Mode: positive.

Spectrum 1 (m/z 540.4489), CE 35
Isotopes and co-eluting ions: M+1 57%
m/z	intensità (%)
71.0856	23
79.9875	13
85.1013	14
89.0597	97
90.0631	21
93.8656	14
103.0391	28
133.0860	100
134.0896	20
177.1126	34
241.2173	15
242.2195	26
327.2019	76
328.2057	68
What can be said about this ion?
Tentatively CCCCCCCCCCCCCCOCCOCCOCCOCCOCCOCCOCCO or a related isomer (C28H58O8, [M+NH4]+). Eluted at 10.7 min.
Peaks: 71.0856 C5H11+; 85.1013 C6H13+; 103.0391 C4H7O3+; 241.2173 C15H29O2+; 327.2019 C14H31O8+
Structure candidates for C28H58O8 [M+NH4]+, most likely first: CCCCCCCCCCCCCCOCCOCCOCCOCCOCCOCCOCCO, p=0.34; something else, p=0.66

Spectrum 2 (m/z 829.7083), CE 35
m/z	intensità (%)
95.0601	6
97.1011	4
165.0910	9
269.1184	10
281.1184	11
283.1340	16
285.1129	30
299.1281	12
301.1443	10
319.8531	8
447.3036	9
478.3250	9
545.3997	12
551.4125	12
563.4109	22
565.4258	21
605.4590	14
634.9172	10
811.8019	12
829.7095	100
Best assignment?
Small ions: 97.1011 C7H13+, 95.0601 C5H7N2+. No confident formula. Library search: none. Eluted at 10.8 min.

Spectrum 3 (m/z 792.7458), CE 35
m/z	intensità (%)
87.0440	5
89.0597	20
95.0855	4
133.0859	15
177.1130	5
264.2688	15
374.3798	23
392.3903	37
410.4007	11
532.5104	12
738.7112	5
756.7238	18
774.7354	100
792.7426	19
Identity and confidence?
Tentatively the lipid Cer 50:2;O4 (C50H97NO5, [M+H]+). The spectrum may be mixed. Eluted at 10.8 min.
Peaks: 87.0440 C4H7O2+; 95.0855 C7H11+; 264.2688 C18H34N+; 374.3798 C26H48N+; 392.3903 C26H50NO+; 410.4007 C26H52NO2+; 532.5104 C35H66NO2+; 738.7112 C50H92NO2+; 756.7238 C50H94NO3+; 774.7354 C50H96NO4+; 792.7426 C50H98NO5+ (precursor)

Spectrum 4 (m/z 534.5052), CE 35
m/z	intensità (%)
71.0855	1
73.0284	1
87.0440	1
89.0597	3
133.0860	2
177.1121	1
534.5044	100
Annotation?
Small ions: 89.0597 C4H9O2+, 87.0440 C4H7O2+, 73.0284 C3H5O2+, 71.0855 C5H11+. No confident formula. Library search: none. The spectrum may be mixed. Eluted at 10.9 min.

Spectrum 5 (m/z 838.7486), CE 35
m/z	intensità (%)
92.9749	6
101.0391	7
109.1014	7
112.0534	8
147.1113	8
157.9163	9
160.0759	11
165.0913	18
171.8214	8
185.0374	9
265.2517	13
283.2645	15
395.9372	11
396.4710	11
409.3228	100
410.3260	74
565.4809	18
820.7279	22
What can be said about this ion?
Tentative composition C51H100NO7+. A better scan would help confirm this. Eluted at 10.8 min.

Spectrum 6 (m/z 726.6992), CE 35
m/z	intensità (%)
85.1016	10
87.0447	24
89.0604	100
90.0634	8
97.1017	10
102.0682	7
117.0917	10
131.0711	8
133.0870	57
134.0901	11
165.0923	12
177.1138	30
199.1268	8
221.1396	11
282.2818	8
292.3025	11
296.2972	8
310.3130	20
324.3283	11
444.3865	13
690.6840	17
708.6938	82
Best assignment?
Tentative composition C45H92NO5+. The spectrum may be mixed. Eluted at 10.7 min.
Peaks: 85.1016 C6H13+; 87.0447 C4H7O2+; 97.1017 C7H13+; 117.0917 C6H13O2+; 131.0711 C6H11O3+

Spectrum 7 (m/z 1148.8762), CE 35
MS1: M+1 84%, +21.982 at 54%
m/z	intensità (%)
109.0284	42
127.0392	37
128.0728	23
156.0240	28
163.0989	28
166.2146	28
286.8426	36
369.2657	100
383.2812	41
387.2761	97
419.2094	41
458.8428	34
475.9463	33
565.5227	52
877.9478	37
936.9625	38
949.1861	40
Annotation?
Small ions: 127.0392 C6H7O3+, 109.0284 C6H5O2+. No confident formula. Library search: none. Eluted at 10.8 min.

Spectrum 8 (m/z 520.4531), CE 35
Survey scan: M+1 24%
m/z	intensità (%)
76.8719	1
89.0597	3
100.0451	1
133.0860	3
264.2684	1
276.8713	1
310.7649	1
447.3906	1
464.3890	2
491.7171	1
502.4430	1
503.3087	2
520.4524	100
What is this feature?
Losses from the precursor: H2O to 502.4430, C4H8 to 464.3890. Small ions: 89.0597 C4H9O2+. No confident formula. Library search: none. Eluted at 10.7 min.

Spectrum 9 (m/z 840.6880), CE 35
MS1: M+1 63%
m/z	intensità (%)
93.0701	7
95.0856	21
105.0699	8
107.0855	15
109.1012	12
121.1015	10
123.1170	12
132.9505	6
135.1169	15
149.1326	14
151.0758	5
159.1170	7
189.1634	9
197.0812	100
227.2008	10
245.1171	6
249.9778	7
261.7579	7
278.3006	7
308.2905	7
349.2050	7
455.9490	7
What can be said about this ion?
Small ions: 159.1170 C12H15+, 151.0758 C9H11O2+, 149.1326 C11H17+, 135.1169 C10H15+, 123.1170 C9H15+, 121.1015 C9H13+, 109.1012 C8H13+, 107.0855 C8H11+, 105.0699 C8H9+, 95.0856 C7H11+, 93.0701 C7H9+. No confident formula. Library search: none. Eluted at 10.7 min.

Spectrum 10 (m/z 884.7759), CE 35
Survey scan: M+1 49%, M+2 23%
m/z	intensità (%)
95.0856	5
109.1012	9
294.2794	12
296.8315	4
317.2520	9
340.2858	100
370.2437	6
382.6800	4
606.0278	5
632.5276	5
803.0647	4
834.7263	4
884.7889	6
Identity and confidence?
Small ions: 109.1012 C8H13+, 95.0856 C7H11+. No confident formula. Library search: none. Eluted at 10.8 min.

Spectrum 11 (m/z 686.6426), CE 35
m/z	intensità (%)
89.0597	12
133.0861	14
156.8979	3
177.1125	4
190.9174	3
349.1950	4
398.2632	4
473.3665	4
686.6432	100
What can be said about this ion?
Tentatively the lipid Cer 43:1;O2 (C43H85NO3, [M+Na]+). This ion alone may not settle the call. The spectrum may be mixed. Eluted at 10.8 min.

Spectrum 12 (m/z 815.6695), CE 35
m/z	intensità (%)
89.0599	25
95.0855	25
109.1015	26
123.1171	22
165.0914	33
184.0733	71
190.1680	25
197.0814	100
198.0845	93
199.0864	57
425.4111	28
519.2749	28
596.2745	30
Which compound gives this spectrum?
Small ions: 165.0914 C10H13O2+, 123.1171 C9H15+, 109.1015 C8H13+, 95.0855 C7H11+, 89.0599 C4H9O2+. No confident formula. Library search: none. The spectrum may be mixed. Eluted at 10.7 min.

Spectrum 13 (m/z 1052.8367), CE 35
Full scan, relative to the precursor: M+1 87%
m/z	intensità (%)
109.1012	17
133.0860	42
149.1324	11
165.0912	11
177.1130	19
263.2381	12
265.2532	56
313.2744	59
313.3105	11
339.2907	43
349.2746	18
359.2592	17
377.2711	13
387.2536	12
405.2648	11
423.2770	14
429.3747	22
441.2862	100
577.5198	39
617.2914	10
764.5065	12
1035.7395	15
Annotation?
Small ions: 165.0912 C10H13O2+, 149.1324 C11H17+, 109.1012 C8H13+. No confident formula. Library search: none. Eluted at 10.7 min.

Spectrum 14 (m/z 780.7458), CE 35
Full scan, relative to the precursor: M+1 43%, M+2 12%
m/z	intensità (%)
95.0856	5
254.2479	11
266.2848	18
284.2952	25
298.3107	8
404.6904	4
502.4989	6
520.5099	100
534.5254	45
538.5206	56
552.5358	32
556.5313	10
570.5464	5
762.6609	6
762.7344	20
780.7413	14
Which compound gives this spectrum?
Tentatively CCCCCCCCCCCCCCCC(O)C(CO)NC(=O)CC(CCCCCCCCCCCCC)OC(=O)CCCCCCCCCCCCCC or a related isomer (C49H97NO5, [M+H]+). Class: Fatty Acyls. Eluted at 10.7 min.
Peaks: 95.0856 C7H11+; 254.2479 C16H32NO+; 266.2848 C18H36N+; 284.2952 C18H38NO+; 298.3107 C19H40NO+; 520.5099 C34H66NO2+; 534.5254 C35H68NO2+; 538.5206 C34H68NO3+; 552.5358 C35H70NO3+; 556.5313 C34H70NO4+; 570.5464 C35H72NO4+; 762.7344 C49H96NO4+; 780.7413 C49H98NO5+ (precursor)
Structure candidates for C49H97NO5 [M+H]+, most likely first: CCCCCCCCCCCCCCCC(O)C(CO)NC(=O)CC(CCCCCCCCCCCCC)OC(=O)CCCCCCCCCCCCCC, p=0.63; CCCCCCCCCCCCCCCC(O)C(CO)NC(=O)CCCCCCCCCCCCCCCOC(=O)CCCCCCCCCCCCCC, p=0.08; something else, p=0.29

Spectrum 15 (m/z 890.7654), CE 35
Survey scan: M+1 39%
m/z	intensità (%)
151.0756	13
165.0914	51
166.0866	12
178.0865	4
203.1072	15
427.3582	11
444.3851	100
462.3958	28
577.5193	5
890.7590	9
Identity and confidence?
Small ions: 166.0866 C9H12NO2+, 165.0914 C10H13O2+, 151.0756 C9H11O2+. No confident formula. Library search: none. Eluted at 10.7 min.

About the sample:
Organism: Homo sapiens
Mass spectrometer: Obitrap ID-X Tribrid
Study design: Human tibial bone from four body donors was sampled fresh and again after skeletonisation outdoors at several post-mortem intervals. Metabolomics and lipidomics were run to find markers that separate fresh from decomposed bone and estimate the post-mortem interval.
Sample: time: 219 days post-mortem; clinical group: deceased body donor; method: reversed-phase C18, positive ESI, lipidomics; material: tibial bone; decomposition stage: Skeletonised
Dataset: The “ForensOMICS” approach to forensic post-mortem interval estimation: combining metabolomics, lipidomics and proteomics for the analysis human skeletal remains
